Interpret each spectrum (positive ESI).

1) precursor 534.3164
[104.107] 35 [C5H14NO+]
[146.982] 14 [C2H5NaO4P+]
[351.250] 19 [C19H36NaO4+]
[475.243] 100 [C21H41NaO8P+]
[534.317] 10 [C24H50NNaO8P+ precursor]
Call: Tentatively the lipid LPC 16:0;O (C24H50NO8P, [M+Na]+). Confidence 0.93. Elutes at 215 s.

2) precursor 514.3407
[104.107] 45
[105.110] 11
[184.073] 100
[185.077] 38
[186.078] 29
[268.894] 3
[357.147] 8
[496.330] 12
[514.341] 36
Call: Losses from the precursor: H2O to 496.330. Fragments with one fitting formula: 104.107 C5H14NO+. Possible markers: 104.107 (choline). No formula scored well. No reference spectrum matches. Elutes at 219 s.

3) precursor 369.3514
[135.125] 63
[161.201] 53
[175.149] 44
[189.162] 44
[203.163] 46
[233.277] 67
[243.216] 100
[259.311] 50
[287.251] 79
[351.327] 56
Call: Composition C27H45+; not identified further. A better scan would help confirm this. Some main peaks are unassigned, so the spectrum may be mixed. Elutes at 227 s.

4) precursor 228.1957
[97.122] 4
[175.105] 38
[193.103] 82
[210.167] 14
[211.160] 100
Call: Tentative composition C13H26NO2+. Some main peaks are unassigned, so the spectrum may be mixed. Elutes at 259 s.

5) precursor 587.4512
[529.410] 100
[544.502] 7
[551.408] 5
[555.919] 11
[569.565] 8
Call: Formula candidates: C33H63O8+ 0.14. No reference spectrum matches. Elutes at 475 s.

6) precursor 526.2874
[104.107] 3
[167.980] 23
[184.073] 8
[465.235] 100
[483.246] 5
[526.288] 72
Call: Formula candidates: C27H41N3NaO6+ 0.13. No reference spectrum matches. Elutes at 572 s.

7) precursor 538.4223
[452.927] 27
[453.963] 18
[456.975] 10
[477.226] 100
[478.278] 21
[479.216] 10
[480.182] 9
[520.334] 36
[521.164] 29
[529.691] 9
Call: Composition C28H61NO6P+; not identified further. A better scan would help confirm this. Some main peaks are unassigned, so the spectrum may be mixed. Elutes at 749 s.

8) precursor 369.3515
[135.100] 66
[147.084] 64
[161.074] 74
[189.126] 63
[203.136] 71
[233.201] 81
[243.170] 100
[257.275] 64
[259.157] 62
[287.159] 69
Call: Composition C27H45+; not identified further. A better scan would help confirm this. Some main peaks are unassigned, so the spectrum may be mixed. Elutes at 827 s.

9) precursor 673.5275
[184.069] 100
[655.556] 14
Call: Tentative composition C37H74N2O6P+. Elutes at 855 s.

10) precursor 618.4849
[104.107] 100 [C5H14NO+]
[125.000] 4
[184.073] 23 [C5H15NO4P+]
[618.485] 61 [C34H69NO6P+ precursor]
Call: Likely the lipid LPC O-26:2 (C34H68NO6P, [M+H]+). Confidence 0.84. Elutes at 914 s.

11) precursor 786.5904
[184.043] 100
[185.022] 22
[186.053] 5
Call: Tentative composition C44H83NO8P+. What was isolated is the M+2 isotope of that ion. Confidence 0.65. Elutes at 1198 s.

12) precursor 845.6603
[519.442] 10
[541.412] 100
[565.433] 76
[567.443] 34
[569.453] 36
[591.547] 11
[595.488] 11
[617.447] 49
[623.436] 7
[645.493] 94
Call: Composition C53H90NaO6+; not identified further. A better scan would help confirm this. Elutes at 1560 s.

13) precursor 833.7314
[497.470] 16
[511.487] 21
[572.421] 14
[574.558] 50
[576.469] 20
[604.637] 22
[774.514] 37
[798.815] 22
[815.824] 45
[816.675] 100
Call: Tentative composition C51H97N2O6+. Another ion of the same compound would help confirm this. Elutes at 1600 s.

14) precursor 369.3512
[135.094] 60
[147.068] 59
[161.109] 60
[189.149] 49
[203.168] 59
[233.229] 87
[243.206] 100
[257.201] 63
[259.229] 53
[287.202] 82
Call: Composition C27H45+; not identified further. A better scan would help confirm this. Some main peaks are unassigned, so the spectrum may be mixed. Elutes at 1963 s.

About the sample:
Organism: Homo sapiens
Mass spectrometer: LTQ Velos ETD
Material: blood plasma
Method: LC-MS/MS lipidomics positive mode
Clinical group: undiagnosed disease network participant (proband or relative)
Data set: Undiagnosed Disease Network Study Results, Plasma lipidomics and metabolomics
